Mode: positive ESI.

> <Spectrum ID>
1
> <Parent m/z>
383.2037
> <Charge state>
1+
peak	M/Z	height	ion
1	207.0630	1
2	253.0674	1
3	267.1197	7	C12H20NaO5+
4	268.1230	1
5	281.1354	4	C13H22NaO5+
6	327.1407	14	C14H24NaO7+ (loss of C4H8)
7	328.1441	2
8	383.2032	100	C18H32NaO7+ (precursor)
Interpretation: Likely Tributyl citrate, CCCCOC(=O)CC(O)(CC(=O)OCCCC)C(=O)OCCCC (C18H32O7, [M+Na]+). Class: Carboxylic acids and derivatives. Estimated probability 0.86. tR 9.8 min.
Ranked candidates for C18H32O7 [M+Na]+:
- Tributyl citrate, CCCCOC(=O)CC(O)(CC(=O)OCCCC)C(=O)OCCCC 86%
- tris(2-methylpropyl) 2-hydroxypropane-1,2,3-tricarboxylate, CC(C)COC(=O)CC(O)(CC(=O)OCC(C)C)C(=O)OCC(C)C 6%
- other 8%

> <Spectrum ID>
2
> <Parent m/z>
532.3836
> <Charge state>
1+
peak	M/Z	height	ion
1	57.0703	8	C4H9+ (piece *C(C)(C)C)
2	87.0435	9	C4H7O2+
3	89.0592	77
4	107.0703	6	C4H11O3+ (piece *OCCOCCO)
5	121.0643	32	C8H9O+
6	133.0855	100
7	147.0800	16	C10H11O+
8	149.0967	5
9	165.0905	54	C10H13O2+
10	177.1114	28
11	209.1163	26	C12H17O3+
12	233.1891	52	C16H25O+ (piece *CCOc1ccc(C(C)(C)CC(C)(C)C)cc1)
13	259.2061	5
14	277.2154	91	C18H29O2+ (piece *CCOCCOc1ccc(C(C)(C)CC(C)(C)C)cc1)
15	315.1821	6
16	321.2407	10
17	359.2108	6
18	403.2318	16	C20H35O8+ (piece *c1ccc(OCCOCCOCCOCCOCCOCCOCCO)cc1)
Interpretation: Likely CC(C)(C)CC(C)(C)c1ccc(OCCOCCOCCOCCOCCOCCOCCO)cc1 (C28H50O8, [M+NH4]+). Class: Benzene and substituted derivatives. Estimated probability 0.74. tR 9.6 min.
Ranked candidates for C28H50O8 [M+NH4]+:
- CC(C)(C)CC(C)(C)c1ccc(OCCOCCOCCOCCOCCOCCOCCO)cc1 74%
- other 26%

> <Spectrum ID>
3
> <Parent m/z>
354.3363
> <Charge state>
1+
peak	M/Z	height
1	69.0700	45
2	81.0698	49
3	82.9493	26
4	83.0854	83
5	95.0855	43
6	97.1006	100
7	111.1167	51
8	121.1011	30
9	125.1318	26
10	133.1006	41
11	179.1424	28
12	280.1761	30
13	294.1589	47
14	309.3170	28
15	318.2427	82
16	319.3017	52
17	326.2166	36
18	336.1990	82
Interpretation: Ion formula probably C22H44NO2+. tR 9.6 min.

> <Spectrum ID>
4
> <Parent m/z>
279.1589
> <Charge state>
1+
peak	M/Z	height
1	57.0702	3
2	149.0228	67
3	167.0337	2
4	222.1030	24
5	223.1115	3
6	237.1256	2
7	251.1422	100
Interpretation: Ion formula C16H23O4+; adduct and structure open. This scan alone may not settle the call. tR 9.8 min.

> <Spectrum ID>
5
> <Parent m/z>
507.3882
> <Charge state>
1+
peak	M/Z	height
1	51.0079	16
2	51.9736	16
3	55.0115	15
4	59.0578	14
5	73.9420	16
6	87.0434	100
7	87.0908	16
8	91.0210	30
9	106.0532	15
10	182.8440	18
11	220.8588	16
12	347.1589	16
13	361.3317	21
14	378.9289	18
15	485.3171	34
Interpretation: Ion formula probably C27H55O8+. tR 10.7 min.

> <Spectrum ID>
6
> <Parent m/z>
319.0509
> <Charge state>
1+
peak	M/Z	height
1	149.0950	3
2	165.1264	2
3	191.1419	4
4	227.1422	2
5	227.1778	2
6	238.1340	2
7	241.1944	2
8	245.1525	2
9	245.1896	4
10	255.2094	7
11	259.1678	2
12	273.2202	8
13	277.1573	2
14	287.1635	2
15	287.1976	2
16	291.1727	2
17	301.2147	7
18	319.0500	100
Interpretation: Not annotated. tR 9.5 min.

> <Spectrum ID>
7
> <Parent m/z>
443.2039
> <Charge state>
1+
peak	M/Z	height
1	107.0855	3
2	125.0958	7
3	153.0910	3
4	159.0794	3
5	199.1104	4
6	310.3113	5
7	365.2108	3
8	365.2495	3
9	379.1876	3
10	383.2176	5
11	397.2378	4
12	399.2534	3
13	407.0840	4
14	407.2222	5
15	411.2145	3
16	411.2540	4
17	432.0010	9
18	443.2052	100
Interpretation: Mass differences fit CH2O2 + H2O to 379.1876. By mass alone: 153.0910 C9H13O2+, 125.0958 C8H13O+, 107.0855 C8H11+. tR 9.8 min.

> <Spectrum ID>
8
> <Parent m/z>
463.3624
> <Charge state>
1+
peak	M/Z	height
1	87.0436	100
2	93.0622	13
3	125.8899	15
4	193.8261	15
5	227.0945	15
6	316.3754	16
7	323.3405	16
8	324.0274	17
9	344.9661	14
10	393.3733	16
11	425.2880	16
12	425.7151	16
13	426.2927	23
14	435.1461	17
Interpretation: Ion formula probably C25H51O7+. This scan alone may not settle the call. tR 10.7 min.

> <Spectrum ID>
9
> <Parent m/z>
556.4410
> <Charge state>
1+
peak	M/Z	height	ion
1	57.0701	10	C4H9+
2	71.0852	19	C5H11+
3	75.0237	5
4	85.1008	24	C6H13+
5	87.0439	8	C4H7O2+
6	89.0593	100	C4H9O2+
7	91.0115	4
8	103.0329	5
9	107.0694	14	C4H11O3+
10	117.0902	13	C6H13O2+
11	133.0855	94	C6H13O3+
12	137.1636	4
13	151.1110	4	C10H15O+
14	157.1175	4
15	177.1118	32	C8H17O4+
16	242.9140	8
17	246.8608	4
18	365.1622	7
Interpretation: Likely Octaethylene glycol monododecyl ether, CCCCCCCCCCCCOCCOCCOCCOCCOCCOCCOCCOCCO or a close isomer (C28H58O9, [M+NH4]+). Class: Organooxygen compounds. Estimated probability 0.72. tR 10.2 min.
Ranked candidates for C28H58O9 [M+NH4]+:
- Octaethylene glycol monododecyl ether, CCCCCCCCCCCCOCCOCCOCCOCCOCCOCCOCCOCCO 72%
- other 28%

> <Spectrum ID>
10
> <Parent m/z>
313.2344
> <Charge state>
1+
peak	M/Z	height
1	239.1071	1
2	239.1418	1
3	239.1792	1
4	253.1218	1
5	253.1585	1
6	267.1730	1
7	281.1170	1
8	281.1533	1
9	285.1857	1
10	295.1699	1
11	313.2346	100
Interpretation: Ion formula probably C16H34NaO4+. This ion alone may not settle the call. tR 9.5 min.

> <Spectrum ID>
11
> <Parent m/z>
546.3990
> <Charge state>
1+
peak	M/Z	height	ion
1	71.0851	20	C5H11+
2	85.1007	17	C6H13+
3	87.0435	8	C4H7O2+
4	89.0592	88
5	107.0698	7	C4H11O3+
6	121.0642	32	C8H9O+
7	130.0858	6
8	133.0854	100
9	147.0798	16	C10H11O+
10	149.0958	10	C10H13O+
11	165.0905	44	C10H13O2+
12	177.1116	22
13	209.1168	18	C12H17O3+
14	247.2047	56	C17H27O+
15	273.2208	6	C19H29O+
16	291.2311	94	C19H31O2+
17	335.2588	5
18	403.2330	6
Interpretation: [M+NH4]+ of C29H52O8; a weak lead is CCCCCCCCCc1ccc(OCCOCCOCCOCCOCCOCCOCCO)cc1 or something close to it. Class: Benzene and substituted derivatives. Estimated probability 0.52. tR 10.0 min.
Ranked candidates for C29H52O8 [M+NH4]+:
- CCCCCCCCCc1ccc(OCCOCCOCCOCCOCCOCCOCCO)cc1 22%
- CCCCCCC(C)(C)c1ccc(OCCOCCOCCOCCOCCOCCOCCO)cc1 18%
- other 60%

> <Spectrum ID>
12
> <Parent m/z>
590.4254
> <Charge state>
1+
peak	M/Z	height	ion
1	71.0850	21	C5H11+
2	85.1006	18	C6H13+
3	87.0436	14	C4H7O2+
4	89.0592	91
5	107.0697	8	C4H11O3+
6	121.0643	22	C8H9O+
7	130.0857	8
8	131.0697	6	C6H11O3+
9	133.0854	100
10	147.0797	14	C10H11O+
11	149.0958	10	C10H13O+
12	163.1111	6	C11H15O+
13	165.0904	34	C10H13O2+
14	177.1116	23
15	209.1168	14	C12H17O3+
16	247.2047	66	C17H27O+
17	291.2309	92	C19H31O2+
18	462.3191	6
Interpretation: [M+NH4]+ of C31H56O9; a weak lead is CCCCCCCCCc1ccc(OCCOCCOCCOCCOCCOCCOCCOCCO)cc1 or something close to it. Class: Phenol ethers. Estimated probability 0.52. tR 10.0 min.
Ranked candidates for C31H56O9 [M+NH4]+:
- CCCCCCCCCc1ccc(OCCOCCOCCOCCOCCOCCOCCOCCO)cc1 30%
- CCCCCCC(C)(C)c1ccc(OCCOCCOCCOCCOCCOCCOCCOCCO)cc1 20%
- other 50%

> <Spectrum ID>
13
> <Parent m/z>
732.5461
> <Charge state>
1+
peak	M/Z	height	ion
1	57.0696	9	C4H9+
2	71.0851	18	C5H11+
3	73.0645	6	C4H9O+
4	74.0278	3
5	85.1007	19	C6H13+
6	87.0436	10	C4H7O2+
7	89.0593	100	C4H9O2+
8	97.1003	4
9	99.1161	4
10	107.0698	9	C4H11O3+
11	117.0908	11	C6H13O2+
12	130.0856	6
13	131.0692	5	C6H11O3+
14	133.0855	82	C6H13O3+
15	169.1944	4	C12H25+
16	177.1118	23	C8H17O4+
17	614.8220	3
18	688.1655	2
Interpretation: [M+NH4]+ of C36H74O13; a weak lead is CCCCCCCCCCCCOCCOCCOCCOCCOCCOCCOCCOCCOCCOCCOCCOCCO or something close to it. Class: Organooxygen compounds. Estimated probability 0.52. tR 10.1 min.
Ranked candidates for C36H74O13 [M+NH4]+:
- CCCCCCCCCCCCOCCOCCOCCOCCOCCOCCOCCOCCOCCOCCOCCOCCO 52%
- other 48%

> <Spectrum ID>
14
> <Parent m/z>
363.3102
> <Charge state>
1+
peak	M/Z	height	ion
1	71.0852	25	C5H11+
2	85.1013	19	C6H13+
3	89.0592	100
4	107.0705	11	C4H11O3+
5	109.1011	11	C8H13+
6	133.0857	65
7	151.0966	12	C6H15O4+
8	195.1228	17	C8H19O5+
9	267.1395	10
10	271.2076	16
11	281.1006	10
12	303.2332	28
13	313.2188	11
14	330.9147	58
15	339.0330	10
16	344.9322	12
17	347.0424	12
18	361.0529	30
Interpretation: [M+H]+ of C20H42O5; a weak lead is 3,6,9,12-Tetraoxatetracosan-1-ol, CCCCCCCCCCCCOCCOCCOCCOCCO or something close to it. Class: Organooxygen compounds. Estimated probability 0.57. tR 10.3 min.
Ranked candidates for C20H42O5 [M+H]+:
- 3,6,9,12-Tetraoxatetracosan-1-ol, CCCCCCCCCCCCOCCOCCOCCOCCO 21%
- other 79%

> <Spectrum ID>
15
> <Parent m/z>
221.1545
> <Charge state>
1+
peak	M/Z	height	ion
1	107.0851	1	C8H11+
2	135.0800	1	C9H11O+ (loss of C5H10O)
3	147.0804	1	C10H11O+ (loss of C4H10O)
4	153.0905	5	C9H13O2+ (loss of C5H8)
5	161.1316	1	C12H17+ (loss of C2H4O2)
6	163.1109	1	C11H15O+ (loss of C3H6O)
7	165.0906	8	C10H13O2+ (loss of C4H8)
8	179.1423	2	C12H19O+ (loss of C2H2O)
9	185.1317	1	C14H17+ (loss of 2 H2O)
10	187.0537	2
11	193.1582	11	C13H21O+ (loss of CO)
12	197.0385	1
13	201.0333	2
14	203.1426	4	C14H19O+ (loss of H2O)
15	209.0379	1
16	211.0536	3
17	215.0484	4
18	221.1526	100	C14H21O2+ (precursor)
Interpretation: C14H21O2+; most likely C14H20O2 as [M+H]+. No structure assigned. Estimated probability 0.88. tR 9.7 min.

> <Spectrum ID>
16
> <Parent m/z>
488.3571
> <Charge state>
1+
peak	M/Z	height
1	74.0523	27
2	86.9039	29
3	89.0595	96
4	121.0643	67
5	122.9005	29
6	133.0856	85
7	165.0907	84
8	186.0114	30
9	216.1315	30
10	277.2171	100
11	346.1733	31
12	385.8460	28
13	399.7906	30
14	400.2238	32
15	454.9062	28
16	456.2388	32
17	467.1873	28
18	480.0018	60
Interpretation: Ion formula C26H50NO7+; adduct and structure open. This scan alone may not settle the call. tR 9.6 min.

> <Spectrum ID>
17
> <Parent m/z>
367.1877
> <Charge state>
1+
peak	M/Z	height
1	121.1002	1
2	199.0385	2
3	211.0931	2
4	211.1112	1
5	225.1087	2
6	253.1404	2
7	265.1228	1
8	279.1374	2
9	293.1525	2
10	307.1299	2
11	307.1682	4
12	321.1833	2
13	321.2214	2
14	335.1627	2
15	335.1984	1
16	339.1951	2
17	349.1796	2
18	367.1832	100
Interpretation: By mass alone: 121.1002 C9H13+. tR 9.7 min.

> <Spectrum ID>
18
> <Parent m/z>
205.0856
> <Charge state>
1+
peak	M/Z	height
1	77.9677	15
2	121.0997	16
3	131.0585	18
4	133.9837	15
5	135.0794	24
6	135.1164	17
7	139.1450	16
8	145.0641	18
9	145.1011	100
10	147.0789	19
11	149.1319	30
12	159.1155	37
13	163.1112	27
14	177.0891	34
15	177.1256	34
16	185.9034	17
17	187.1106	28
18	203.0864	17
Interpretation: Ion formula probably C12H13O3+. May be an in-source fragment. tR 9.9 min.

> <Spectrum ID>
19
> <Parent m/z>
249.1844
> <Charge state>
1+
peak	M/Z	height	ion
1	137.0596	1
2	193.1219	33	C12H17O2+ (piece *c1cc(C(C)=O)cc(C(C)(C)C)c1O)
3	249.1843	100	C16H25O2+ (precursor)
Interpretation: Likely 3',5'-Bis(tert-butyl)-4'-hydroxyacetophenone, CC(=O)c1cc(C(C)(C)C)c(O)c(C(C)(C)C)c1 (C16H24O2, [M+H]+). Estimated probability 0.74. tR 9.5 min.
Ranked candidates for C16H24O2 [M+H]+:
- 3',5'-Bis(tert-butyl)-4'-hydroxyacetophenone, CC(=O)c1cc(C(C)(C)C)c(O)c(C(C)(C)C)c1 74%
- 1-(3,5-ditert-butyl-2-hydroxyphenyl)ethanone, CC(=O)c1cc(C(C)(C)C)cc(C(C)(C)C)c1O 3%
- 7-tert-butyl-2,2,8-trimethyl-3,4-dihydrochromen-6-ol, Cc1c2c(cc(O)c1C(C)(C)C)CCC(C)(C)O2 3%
- other 20%

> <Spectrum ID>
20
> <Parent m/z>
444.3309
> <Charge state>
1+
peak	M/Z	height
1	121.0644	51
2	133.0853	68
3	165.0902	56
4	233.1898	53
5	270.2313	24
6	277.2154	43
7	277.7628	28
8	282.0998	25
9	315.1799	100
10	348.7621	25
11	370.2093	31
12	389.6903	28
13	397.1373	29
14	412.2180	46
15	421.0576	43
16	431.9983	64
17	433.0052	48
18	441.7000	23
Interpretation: Ion formula C24H46NO6+; adduct and structure open. tR 9.6 min.

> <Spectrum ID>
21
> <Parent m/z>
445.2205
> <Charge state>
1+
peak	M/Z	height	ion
1	107.0843	2	C8H11+
2	133.1003	2	C10H13+
3	195.1154	2	C15H15+
4	307.1669	2	C21H23O2+
5	311.1992	2	C21H27O2+
6	325.1790	3	C21H25O3+
7	353.1749	3
8	353.2113	4
9	367.2268	4	C24H31O3+ (loss of CH2O4)
10	371.1818	3
11	385.1996	4	C23H29O5+ (loss of C2H4O2)
12	395.2225	2
13	399.2517	3
14	401.2314	2	C24H33O5+ (loss of CO2)
15	409.1978	2	C25H29O5+ (loss of 2 H2O)
16	413.1948	4	C24H29O6+ (loss of CH4O)
17	413.2341	3
18	445.2180	100	C25H33O7+ (precursor)
Interpretation: Ion formula probably C25H33O7+. Estimated probability 0.80. tR 9.4 min.

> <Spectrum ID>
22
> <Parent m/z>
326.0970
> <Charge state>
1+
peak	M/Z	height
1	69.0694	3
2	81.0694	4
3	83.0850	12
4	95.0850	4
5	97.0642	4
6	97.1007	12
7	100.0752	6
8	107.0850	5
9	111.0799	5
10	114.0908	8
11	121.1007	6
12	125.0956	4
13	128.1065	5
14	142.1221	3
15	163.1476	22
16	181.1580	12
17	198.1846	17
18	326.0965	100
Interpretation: By mass alone: 128.1065 C7H14NO+, 125.0956 C8H13O+, 121.1007 C9H13+, 114.0908 C6H12NO+, 111.0799 C7H11O+, 107.0850 C8H11+, 100.0752 C5H10NO+, 97.1007 C7H13+, 97.0642 C6H9O+, 95.0850 C7H11+, 83.0850 C6H11+, 81.0694 C6H9+, 69.0694 C5H9+. tR 9.3 min.

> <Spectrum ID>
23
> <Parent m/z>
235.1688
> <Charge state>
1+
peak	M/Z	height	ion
1	161.0950	1	C11H13O+ (loss of C4H10O)
2	175.1100	1	C12H15O+ (loss of C3H8O)
3	177.0901	1	C11H13O2+ (loss of C4H10)
4	179.1061	7	C11H15O2+ (loss of C4H8)
5	193.1001	1
6	207.1159	3
7	215.0431	1
8	220.1248	2
9	223.0484	2
10	235.1678	100	C15H23O2+ (precursor)
Interpretation: C15H23O2+; most likely C15H22O2 as [M+H]+. No structure assigned. This scan alone may not settle the call. Estimated probability 0.86. tR 9.5 min.
Ranked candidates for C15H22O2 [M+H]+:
- CC12CCC3C(=C1CC(=O)O2)CCCC3(C)C 12%
- CC1(C)C2=CC(=O)CC(C)(C)C23CC1CC3O 3%
- CC(C)=CC1(C)CC2=C(CC(C)(C)CC2=O)O1 3%
- other 82%

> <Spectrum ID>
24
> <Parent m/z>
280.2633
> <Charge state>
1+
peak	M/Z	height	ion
1	81.0695	13	C6H9+
2	83.0851	12	C6H11+
3	95.0850	16	C7H11+
4	97.1005	12	C7H13+
5	109.1008	21	C8H13+
6	121.1003	10	C9H13+
7	123.1169	13	C9H15+
8	128.1062	11	C7H14NO+
9	135.1160	10	C10H15+
10	147.1156	10	C11H15+
11	149.1315	11	C11H17+
12	163.1484	14	C12H19+
13	165.1631	10	C12H21+
14	175.1469	11
15	179.1785	10	C13H23+
16	245.2256	71	C18H29+ (loss of H2O + NH3)
17	263.2362	90	C18H31O+ (loss of NH3)
18	280.2621	100	C18H34NO+ (precursor)
Interpretation: Probably FA 18:2 amide, C18H33NO, as [M+H]+. Estimated probability 0.79. tR 10.3 min.

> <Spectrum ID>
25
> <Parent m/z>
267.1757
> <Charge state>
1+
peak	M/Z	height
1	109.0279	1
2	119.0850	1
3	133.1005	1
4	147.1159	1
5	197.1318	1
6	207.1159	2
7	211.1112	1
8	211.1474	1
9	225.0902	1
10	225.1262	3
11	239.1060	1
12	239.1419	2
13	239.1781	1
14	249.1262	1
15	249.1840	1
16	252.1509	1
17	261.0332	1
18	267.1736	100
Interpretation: By mass alone: 147.1159 C11H15+, 133.1005 C10H13+, 119.0850 C9H11+. tR 9.7 min.

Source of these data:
Source given for the study: environmental samples
Instrument: Q Exactive
Study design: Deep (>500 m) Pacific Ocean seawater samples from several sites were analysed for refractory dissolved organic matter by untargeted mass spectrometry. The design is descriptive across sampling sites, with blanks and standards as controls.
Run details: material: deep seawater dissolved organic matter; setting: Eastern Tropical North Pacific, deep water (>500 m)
Dataset: Refractory Dissolved Organic Matter Project - Lab
